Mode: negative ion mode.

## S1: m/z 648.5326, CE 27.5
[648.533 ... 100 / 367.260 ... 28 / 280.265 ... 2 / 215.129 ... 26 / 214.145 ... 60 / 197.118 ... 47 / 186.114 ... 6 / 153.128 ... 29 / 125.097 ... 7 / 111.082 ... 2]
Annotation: Small ions: 153.128 C10H17O-, 125.097 C8H13O-. Tentative formulas, best first: C38H70N3O5- (88% of fragment height). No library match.

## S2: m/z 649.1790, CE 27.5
[649.182 ... 16 (precursor) / 631.270 ... 3 / 607.167 ... 5 (C28H31O15- (loss of C2H2O)) / 601.257 ... 10 / 423.192 ... 5 / 299.056 ... 100 (C16H11O6-) / 284.033 ... 88 (C15H8O6-•) / 197.072 ... 4 / 196.070 ... 7 / 195.066 ... 15 (C10H11O4-) / 181.047 ... 6 / 180.043 ... 11 (C9H8O4-•) / 179.035 ... 4 / 165.019 ... 8 (C8H5O4-) / 101.024 ... 6 (C4H5O3-) / 89.025 ... 4 (C3H5O3-) / 71.014 ... 4 (C3H3O2-) / 59.014 ... 12 (C2H3O2-)]
Annotation: C30H33O16-; most likely C30H34O16 as [M-H]-. No structure assigned. Confidence 0.73.
Structure candidates for C30H34O16 [M-H]-, most likely first: COc1ccc(-c2cc(=O)c3c(O)c(O)c(OC4OC(COC5OC(C)C(OC(C)=O)C(O)C5O)C(O)C(O)C4O)cc3o2)cc1 (0.10); something else (0.90)

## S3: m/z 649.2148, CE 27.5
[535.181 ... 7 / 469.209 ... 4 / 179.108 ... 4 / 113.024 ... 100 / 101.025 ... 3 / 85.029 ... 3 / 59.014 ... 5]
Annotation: Small ions: 113.024 C5H5O3-. Often a marker: 113.024 (hexuronic acid or hexose fragment); isomers are possible. Tentative formulas, best first: C32H33N4O11- (100% of fragment height). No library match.

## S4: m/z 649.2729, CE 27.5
[649.274 ... 100 (precursor) / 481.972 ... 2 / 469.209 ... 27 (C23H33O10- (loss of C6H12O6)) / 223.097 ... 5 (C12H15O4-) / 193.049 ... 1 / 179.108 ... 23 (C11H15O2-) / 175.039 ... 1 / 165.055 ... 1 (C9H9O3-) / 161.097 ... 5 (C11H13O-) / 161.045 ... 2 (C6H9O5-) / 135.118 ... 3 (C10H15-) / 119.035 ... 2 (C4H7O4-) / 113.024 ... 10 (C5H5O3-) / 101.024 ... 16 (C4H5O3-) / 89.024 ... 19 (C3H5O3-) / 85.029 ... 6 (C4H5O2-) / 73.030 ... 2 (C3H5O2-) / 71.014 ... 17 (C3H3O2-) / 59.014 ... 31 (C2H3O2-)]
Annotation: Best ion formula, uncertain: C29H45O16-. Confidence 0.64.

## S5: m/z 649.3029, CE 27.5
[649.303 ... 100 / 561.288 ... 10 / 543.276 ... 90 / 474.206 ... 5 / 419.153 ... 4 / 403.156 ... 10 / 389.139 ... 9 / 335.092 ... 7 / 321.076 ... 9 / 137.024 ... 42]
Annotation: Tentative formulas, best first: C38H41N4O6- (100% of fragment height). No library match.

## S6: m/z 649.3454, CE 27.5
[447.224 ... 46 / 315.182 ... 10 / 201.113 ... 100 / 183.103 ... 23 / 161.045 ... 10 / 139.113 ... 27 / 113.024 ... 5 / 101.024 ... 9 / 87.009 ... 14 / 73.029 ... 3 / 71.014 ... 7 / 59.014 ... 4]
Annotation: Tentative formulas, best first: C31H53O14- (95% of fragment height). Assuming C31H53O14-: peaks explained: 447.224 C21H35O10-, 315.182 C16H27O6-, 201.113 C10H17O4-, 183.103 C10H15O3-, 161.045 C6H9O5-, 139.113 C9H15O-, 113.024 C5H5O3-, 101.024 C4H5O3-, 87.009 C3H3O3-, 71.014 C3H3O2-. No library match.

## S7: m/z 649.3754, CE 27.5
[649.376 ... 100 (precursor) / 515.430 ... 1 / 449.014 ... 1 / 414.231 ... 1 / 179.035 ... 16 (C9H7O4-) / 163.040 ... 1 (C9H7O3-) / 161.024 ... 21 (C9H5O3-) / 152.995 ... 1 / 135.045 ... 7 (C8H7O2-) / 134.096 ... 1 / 134.037 ... 1]
Annotation: C39H53O8-; most likely C39H54O8 as [M-H]-. No structure assigned. Class: Prenol lipids. Confidence 0.79.
Structure candidates for C39H54O8 [M-H]-, most likely first: CC1(C)CCC2(C(=O)O)CCC3(C)C(=CCC4C5(C)CC(O)C(O)(OC(=O)C=Cc6ccc(O)c(O)c6)C(C)(C)C5CCC43C)C2C1 (0.14); CC1(C)CCC2(C(=O)O)CCC3(COC(=O)C=Cc4ccc(O)c(O)c4)C(=CCC4C5(C)CCC(O)(O)C(C)(C)C5CCC43C)C2C1 (0.05); 3-trans-Caffeoyltormentic acid, CC1CCC2(C(=O)O)CCC3(C)C(=CCC4C5(C)CC(O)C(OC(=O)C=Cc6ccc(O)c(O)c6)C(C)(C)C5CCC43C)C2C1(C)O (0.05); something else (0.76)

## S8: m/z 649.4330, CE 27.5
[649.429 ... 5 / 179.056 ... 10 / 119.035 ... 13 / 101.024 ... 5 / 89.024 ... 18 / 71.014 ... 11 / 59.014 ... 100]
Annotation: Tentative formulas, best first: C37H61O9- (100% of fragment height). Top candidate: [M-H]- of C37H62O9. Assuming C37H61O9-: assigned ions: 179.056 C6H11O6-, 119.035 C4H7O4-, 101.024 C4H5O3-, 89.024 C3H5O3-, 71.014 C3H3O2-, 59.014 C2H3O2-. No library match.

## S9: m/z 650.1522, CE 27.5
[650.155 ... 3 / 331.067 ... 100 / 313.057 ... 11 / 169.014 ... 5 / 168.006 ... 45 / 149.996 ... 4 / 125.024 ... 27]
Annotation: Tentative formulas, best first: C32H28NO14- (100% of fragment height). Top candidate: [M-H]- of C32H29NO14. Assuming C32H28NO14-: main product ions: 331.067 C13H15O10-, 313.057 C13H13O9-, 169.014 C7H5O5-, 125.024 C6H5O3-. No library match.

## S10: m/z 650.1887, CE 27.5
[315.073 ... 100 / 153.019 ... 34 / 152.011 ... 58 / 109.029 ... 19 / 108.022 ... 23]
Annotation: Tentative formulas, best first: C33H32NO13- (100% of fragment height). Top candidate: [M-H]- of C33H33NO13. Assuming C33H32NO13-: assigned ions: 315.073 C13H15O9-, 153.019 C7H5O4-, 109.029 C6H5O2-. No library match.

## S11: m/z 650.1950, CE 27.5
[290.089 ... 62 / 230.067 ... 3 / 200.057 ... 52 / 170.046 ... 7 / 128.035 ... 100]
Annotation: Tentative formulas, best first: C26H36NO18- (100% of fragment height). Assuming C26H36NO18-: fragments: 290.089 C11H16NO8-, 200.057 C8H10NO5-, 170.046 C7H8NO4-, 128.035 C5H6NO3-. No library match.

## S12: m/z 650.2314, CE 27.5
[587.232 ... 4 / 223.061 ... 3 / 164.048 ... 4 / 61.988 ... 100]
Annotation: Tentative formulas, best first: C38H37NO7P- (100% of fragment height). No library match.

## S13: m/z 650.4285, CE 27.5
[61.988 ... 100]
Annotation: Tentative formulas, best first: C36H60NO9- (71% of fragment height). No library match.

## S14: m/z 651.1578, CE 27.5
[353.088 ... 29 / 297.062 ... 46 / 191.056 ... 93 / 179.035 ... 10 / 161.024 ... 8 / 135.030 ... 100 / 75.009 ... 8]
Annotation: Tentative formulas, best first: C29H31O17- (95% of fragment height). Top candidate: [M-H]- of C29H32O17. Assuming C29H31O17-: main product ions: 353.088 C16H17O9-, 297.062 C13H13O8-, 191.056 C7H11O6-, 179.035 C9H7O4-, 161.024 C9H5O3-, 135.030 C4H7O5-, 75.009 C2H3O3-. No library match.

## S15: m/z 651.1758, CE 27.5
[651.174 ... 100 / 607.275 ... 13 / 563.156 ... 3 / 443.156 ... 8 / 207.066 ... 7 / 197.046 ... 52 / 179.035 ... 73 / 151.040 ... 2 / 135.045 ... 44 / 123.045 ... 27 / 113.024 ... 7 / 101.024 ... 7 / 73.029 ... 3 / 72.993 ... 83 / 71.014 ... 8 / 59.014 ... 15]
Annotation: Small ions: 113.024 C5H5O3-, 101.024 C4H5O3-, 72.993 C2HO3-, 71.014 C3H3O2-, 59.014 C2H3O2-. No formula scored well. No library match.

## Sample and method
Study organism: Coptis chinensis
Mass spectrometer: Q Exactive
Data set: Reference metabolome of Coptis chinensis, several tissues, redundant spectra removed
